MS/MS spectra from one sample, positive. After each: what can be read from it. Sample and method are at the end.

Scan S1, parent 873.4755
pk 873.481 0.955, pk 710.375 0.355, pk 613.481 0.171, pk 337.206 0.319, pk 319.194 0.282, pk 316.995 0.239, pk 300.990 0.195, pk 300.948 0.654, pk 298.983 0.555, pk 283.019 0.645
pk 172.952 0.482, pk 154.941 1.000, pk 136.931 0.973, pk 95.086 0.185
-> Small ions: 95.086 C7H11+. Elutes at 7.7 min. CE 40.

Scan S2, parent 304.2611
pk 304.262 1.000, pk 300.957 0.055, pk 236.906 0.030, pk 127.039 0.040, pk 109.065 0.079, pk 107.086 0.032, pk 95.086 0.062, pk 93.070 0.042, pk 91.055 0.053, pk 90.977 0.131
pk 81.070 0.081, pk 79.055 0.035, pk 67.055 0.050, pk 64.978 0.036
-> Small ions: 95.086 C7H11+, 93.070 C7H9+, 91.055 C7H7+, 81.070 C6H9+, 79.055 C6H7+, 67.055 C5H7+. Often a marker: 91.055 (benzyl or tropylium); isomers are possible. Elutes at 7.8 min. CE 40.

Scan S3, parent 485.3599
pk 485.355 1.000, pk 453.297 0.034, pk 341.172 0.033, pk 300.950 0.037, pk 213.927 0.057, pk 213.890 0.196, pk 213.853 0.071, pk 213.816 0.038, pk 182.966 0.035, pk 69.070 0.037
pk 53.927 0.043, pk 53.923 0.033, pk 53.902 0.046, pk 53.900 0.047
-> Small ions: 69.070 C5H9+. The spectrum may be mixed. Elutes at 7.8 min. CE 40.

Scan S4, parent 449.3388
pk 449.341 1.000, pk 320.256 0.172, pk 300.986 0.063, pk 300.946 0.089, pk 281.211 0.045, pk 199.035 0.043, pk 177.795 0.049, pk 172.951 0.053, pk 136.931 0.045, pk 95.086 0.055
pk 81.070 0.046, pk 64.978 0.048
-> Ion formula C29H46NaO2+; adduct and structure open. This ion alone may not settle the call. Elutes at 7.8 min. CE 40.

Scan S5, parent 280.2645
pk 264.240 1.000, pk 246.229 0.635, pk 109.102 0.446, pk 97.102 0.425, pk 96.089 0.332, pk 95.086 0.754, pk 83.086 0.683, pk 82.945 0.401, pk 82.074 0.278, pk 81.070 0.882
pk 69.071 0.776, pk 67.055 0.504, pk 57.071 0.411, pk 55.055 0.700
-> Tentative composition C18H34NO+. Estimated probability 0.72. Elutes at 7.7 min. CE 40.
Fragment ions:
55.055 C4H7+
57.071 C4H9+
67.055 C5H7+
69.071 C5H9+
81.070 C6H9+ loss of C12H25NO
83.086 C6H11+ loss of C12H23NO
95.086 C7H11+ loss of C11H23NO
97.102 C7H13+ loss of C11H21NO
109.102 C8H13+ loss of C10H21NO

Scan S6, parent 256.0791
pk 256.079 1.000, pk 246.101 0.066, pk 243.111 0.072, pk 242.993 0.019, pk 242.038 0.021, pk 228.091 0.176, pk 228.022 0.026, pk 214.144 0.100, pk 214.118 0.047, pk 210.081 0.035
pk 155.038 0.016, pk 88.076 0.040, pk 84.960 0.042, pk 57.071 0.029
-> Small ions: 88.076 C4H10NO+, 57.071 C4H9+. Elutes at 7.8 min. CE 40.

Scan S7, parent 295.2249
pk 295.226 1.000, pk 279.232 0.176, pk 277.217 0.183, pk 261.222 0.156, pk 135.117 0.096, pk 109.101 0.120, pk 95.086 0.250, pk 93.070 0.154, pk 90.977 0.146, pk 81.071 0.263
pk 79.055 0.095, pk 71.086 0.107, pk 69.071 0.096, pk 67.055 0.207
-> Small ions: 95.086 C7H11+, 93.070 C7H9+, 81.071 C6H9+, 79.055 C6H7+, 71.086 C5H11+, 69.071 C5H9+, 67.055 C5H7+. Elutes at 7.7 min. CE 40.

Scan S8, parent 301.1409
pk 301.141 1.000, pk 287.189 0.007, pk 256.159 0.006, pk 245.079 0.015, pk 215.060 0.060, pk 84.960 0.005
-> Tentative composition C16H22NaO4+. Elutes at 7.8 min. CE 40.

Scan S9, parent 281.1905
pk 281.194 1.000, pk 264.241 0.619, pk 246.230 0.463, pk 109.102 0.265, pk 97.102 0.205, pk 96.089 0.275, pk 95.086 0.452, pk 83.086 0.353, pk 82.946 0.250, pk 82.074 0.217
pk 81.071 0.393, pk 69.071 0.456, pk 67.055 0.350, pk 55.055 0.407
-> Small ions: 109.102 C8H13+, 97.102 C7H13+, 95.086 C7H11+, 83.086 C6H11+, 81.071 C6H9+, 69.071 C5H9+, 67.055 C5H7+. The spectrum may be mixed. Elutes at 7.8 min. CE 40.

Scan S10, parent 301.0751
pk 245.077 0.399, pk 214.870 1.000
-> Tentative composition C18H15NaOP+. This ion alone may not settle the call. The spectrum may be mixed. Elutes at 7.8 min. CE 40.

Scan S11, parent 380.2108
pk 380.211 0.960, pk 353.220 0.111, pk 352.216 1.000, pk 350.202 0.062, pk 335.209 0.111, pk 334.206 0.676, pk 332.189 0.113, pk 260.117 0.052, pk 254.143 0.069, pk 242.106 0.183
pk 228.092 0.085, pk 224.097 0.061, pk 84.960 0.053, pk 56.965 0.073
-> Precursor loses CO to 352.216, CH2O2 to 334.206. Elutes at 7.8 min. CE 40.

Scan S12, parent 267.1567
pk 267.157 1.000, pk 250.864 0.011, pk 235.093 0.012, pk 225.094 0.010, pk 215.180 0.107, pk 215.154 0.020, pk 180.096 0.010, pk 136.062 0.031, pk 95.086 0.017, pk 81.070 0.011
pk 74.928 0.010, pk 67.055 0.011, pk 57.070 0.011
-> Small ions: 95.086 C7H11+, 81.070 C6H9+, 67.055 C5H7+, 57.070 C4H9+. Elutes at 7.8 min. CE 40.

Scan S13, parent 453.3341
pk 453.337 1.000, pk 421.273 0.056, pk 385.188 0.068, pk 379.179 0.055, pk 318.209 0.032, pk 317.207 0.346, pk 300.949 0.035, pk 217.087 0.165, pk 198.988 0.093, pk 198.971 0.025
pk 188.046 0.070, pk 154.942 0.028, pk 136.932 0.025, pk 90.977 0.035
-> Not annotated. The spectrum may be mixed. Elutes at 7.8 min. CE 40.

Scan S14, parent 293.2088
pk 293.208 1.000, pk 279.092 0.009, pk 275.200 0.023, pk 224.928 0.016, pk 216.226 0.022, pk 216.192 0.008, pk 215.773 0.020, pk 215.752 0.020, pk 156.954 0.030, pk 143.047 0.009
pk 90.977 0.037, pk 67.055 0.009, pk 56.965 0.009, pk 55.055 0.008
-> Tentative composition C16H30NaO3+. This ion alone may not settle the call. Elutes at 7.7 min. CE 40.

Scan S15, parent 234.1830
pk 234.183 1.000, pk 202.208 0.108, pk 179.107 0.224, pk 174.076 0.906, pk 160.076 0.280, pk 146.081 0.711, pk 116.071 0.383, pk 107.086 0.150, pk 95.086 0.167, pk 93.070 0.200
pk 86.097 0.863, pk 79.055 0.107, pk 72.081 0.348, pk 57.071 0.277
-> Ion formula C13H25NNaO+; adduct and structure open. This ion alone may not settle the call. Elutes at 7.8 min. CE 40.

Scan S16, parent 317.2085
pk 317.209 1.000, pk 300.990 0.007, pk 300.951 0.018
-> Ion formula C18H30NaO3+; adduct and structure open. This ion alone may not settle the call. Elutes at 7.8 min. CE 40.

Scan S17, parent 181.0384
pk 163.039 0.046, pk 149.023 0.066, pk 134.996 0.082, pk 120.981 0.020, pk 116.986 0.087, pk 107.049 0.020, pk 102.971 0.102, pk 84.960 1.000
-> Reads as inorganic or metal-containing ion. Estimated probability 0.80. Elutes at 7.8 min. CE 40.

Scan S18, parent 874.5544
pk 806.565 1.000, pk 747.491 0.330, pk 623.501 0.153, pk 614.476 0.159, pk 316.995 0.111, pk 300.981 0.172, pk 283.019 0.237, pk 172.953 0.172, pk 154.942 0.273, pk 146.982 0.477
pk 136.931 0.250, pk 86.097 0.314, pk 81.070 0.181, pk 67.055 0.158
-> Small ions: 86.097 C5H12N+, 81.070 C6H9+, 67.055 C5H7+. Often a marker: 86.097 (leucine or isoleucine immonium); isomers are possible. Elutes at 7.8 min. CE 40.

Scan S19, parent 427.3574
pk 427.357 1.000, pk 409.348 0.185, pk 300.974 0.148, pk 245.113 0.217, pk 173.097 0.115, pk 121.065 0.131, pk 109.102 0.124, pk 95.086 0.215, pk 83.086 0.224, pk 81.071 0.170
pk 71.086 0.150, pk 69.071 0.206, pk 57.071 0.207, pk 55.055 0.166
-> C29H47O2+; most likely C29H46O2 as [M+H]+. No structure assigned. Class: Steroids and steroid derivatives. Estimated probability 0.70. Elutes at 7.8 min. CE 40.
Chance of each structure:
0.39 Stigmast-4-ene-3,6-dione, CCC(CCC(C)C1CCC2C3CC(=O)C4=CC(=O)CCC4(C)C3CCC12C)C(C)C as [M+H]+
0.08 CCC(CCC(C)C1CCC2C3COC(=O)C4CC(O)C(O)CC4(C)C3CCC12C)C(C)C as [M+H-2H2O]+
0.53 other
Fragment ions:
55.055 C4H7+
57.071 C4H9+
69.071 C5H9+
71.086 C5H11+
81.071 C6H9+
83.086 C6H11+
95.086 C7H11+
109.102 C8H13+
121.065 C8H9O+
173.097 C12H13O+
409.348 C29H45O+ loss of H2O
427.357 C29H47O2+ precursor

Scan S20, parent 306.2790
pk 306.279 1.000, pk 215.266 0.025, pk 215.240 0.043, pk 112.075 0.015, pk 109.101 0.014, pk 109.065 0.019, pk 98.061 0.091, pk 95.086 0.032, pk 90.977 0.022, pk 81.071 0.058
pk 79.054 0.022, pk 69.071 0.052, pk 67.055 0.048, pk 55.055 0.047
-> C20H36NO+; most likely C20H35NO as [M+H]+. No structure assigned. Estimated probability 0.71. Elutes at 7.8 min. CE 40.
Chance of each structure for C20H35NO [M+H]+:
0.30 2-[(8Z,11Z)-heptadeca-8,11-dienyl]-4,5-dihydro-1,3-oxazole, CCCCCC=CCC=CCCCCCCCC1=NCCO1
0.70 other
Fragment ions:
55.055 C4H7+
67.055 C5H7+
69.071 C5H9+
79.054 C6H7+
81.071 C6H9+
95.086 C7H11+
98.061 C5H8NO+
109.065 C7H9O+ loss of C13H27N
109.101 C8H13+ loss of C12H23NO
112.075 C6H10NO+ loss of C14H26
306.279 C20H36NO+ precursor

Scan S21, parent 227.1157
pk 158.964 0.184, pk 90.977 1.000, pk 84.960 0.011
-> Ion formula C12H16N2NaO+; adduct and structure open. This ion alone may not settle the call. Much of the strong signal is not assigned to this ion. The spectrum may be mixed. Elutes at 7.8 min. CE 40.

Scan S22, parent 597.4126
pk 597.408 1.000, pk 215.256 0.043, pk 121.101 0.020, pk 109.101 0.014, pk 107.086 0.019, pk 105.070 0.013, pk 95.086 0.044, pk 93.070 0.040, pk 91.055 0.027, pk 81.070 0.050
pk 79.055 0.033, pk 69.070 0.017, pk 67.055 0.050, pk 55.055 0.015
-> Small ions: 121.101 C9H13+, 109.101 C8H13+, 107.086 C8H11+, 95.086 C7H11+, 93.070 C7H9+, 91.055 C7H7+, 81.070 C6H9+, 79.055 C6H7+, 69.070 C5H9+, 67.055 C5H7+, 55.055 C4H7+. Often a marker: 91.055 (benzyl or tropylium); isomers are possible. Elutes at 7.8 min. CE 40.

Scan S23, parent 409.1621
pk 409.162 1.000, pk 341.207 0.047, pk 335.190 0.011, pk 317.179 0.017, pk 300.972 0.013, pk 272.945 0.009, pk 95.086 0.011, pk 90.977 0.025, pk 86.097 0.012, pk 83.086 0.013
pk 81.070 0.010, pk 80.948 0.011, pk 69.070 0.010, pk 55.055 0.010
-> Small ions: 95.086 C7H11+, 86.097 C5H12N+, 83.086 C6H11+, 81.070 C6H9+, 69.070 C5H9+, 55.055 C4H7+. Often a marker: 86.097 (leucine or isoleucine immonium); isomers are possible. Elutes at 7.8 min. CE 40.

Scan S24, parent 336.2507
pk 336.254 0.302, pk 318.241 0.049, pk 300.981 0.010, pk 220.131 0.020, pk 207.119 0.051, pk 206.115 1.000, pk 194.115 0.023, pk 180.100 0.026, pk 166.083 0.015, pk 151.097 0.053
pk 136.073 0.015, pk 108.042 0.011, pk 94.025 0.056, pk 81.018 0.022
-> Tentative composition C18H35NNaO3+. This ion alone may not settle the call. Estimated probability 0.89. Elutes at 7.8 min. CE 40.
Fragment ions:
206.115 C10H17NNaO2+ loss of C8H18O
318.241 C18H33NNaO2+ loss of H2O
336.254 C18H35NNaO3+ precursor

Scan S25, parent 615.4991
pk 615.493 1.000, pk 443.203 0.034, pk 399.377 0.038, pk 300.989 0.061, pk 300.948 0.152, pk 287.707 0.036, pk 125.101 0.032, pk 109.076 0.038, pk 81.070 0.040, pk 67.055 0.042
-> Small ions: 109.076 C6H9N2+, 81.070 C6H9+, 67.055 C5H7+. Elutes at 7.7 min. CE 40.

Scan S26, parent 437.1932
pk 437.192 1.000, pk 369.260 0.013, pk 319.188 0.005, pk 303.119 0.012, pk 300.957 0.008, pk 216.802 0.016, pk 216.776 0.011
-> Tentative composition C24H30NaO6+. A better scan would help confirm this. Elutes at 7.8 min. CE 40.

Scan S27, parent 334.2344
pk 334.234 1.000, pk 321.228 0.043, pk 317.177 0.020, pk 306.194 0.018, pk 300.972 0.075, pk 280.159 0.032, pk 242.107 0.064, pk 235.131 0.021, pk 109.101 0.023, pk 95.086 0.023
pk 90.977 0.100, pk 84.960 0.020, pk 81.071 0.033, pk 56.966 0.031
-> Small ions: 109.101 C8H13+, 95.086 C7H11+, 81.071 C6H9+. The spectrum may be mixed. Elutes at 7.7 min. CE 40.

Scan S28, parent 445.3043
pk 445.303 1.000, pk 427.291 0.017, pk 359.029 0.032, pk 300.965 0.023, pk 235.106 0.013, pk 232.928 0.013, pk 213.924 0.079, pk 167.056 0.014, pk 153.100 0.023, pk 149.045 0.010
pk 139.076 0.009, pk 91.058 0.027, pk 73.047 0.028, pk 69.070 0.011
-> Small ions: 149.045 C5H9O5+, 69.070 C5H9+. Elutes at 7.8 min. CE 40.

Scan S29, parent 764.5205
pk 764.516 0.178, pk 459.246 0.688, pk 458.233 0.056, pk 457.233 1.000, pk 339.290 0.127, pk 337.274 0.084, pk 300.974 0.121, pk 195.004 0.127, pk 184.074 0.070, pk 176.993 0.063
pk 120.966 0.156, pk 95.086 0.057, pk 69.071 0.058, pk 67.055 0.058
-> Small ions: 95.086 C7H11+, 69.071 C5H9+, 67.055 C5H7+. Elutes at 7.8 min. CE 40.

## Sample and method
Species: Triticum aestivum
Acquired on: Thermo Q Exactive HF-X Orbitrap
Strain: Zhoumai 22
Material: grain
Method: positive polarity, C18
Extract: 80% methanol
Sample metadata: chromatography: Reversed phase; Thermo Hypersil GOLD C18 (100 x 2.1mm, 1.9um); cultivar: ZM22
Dataset: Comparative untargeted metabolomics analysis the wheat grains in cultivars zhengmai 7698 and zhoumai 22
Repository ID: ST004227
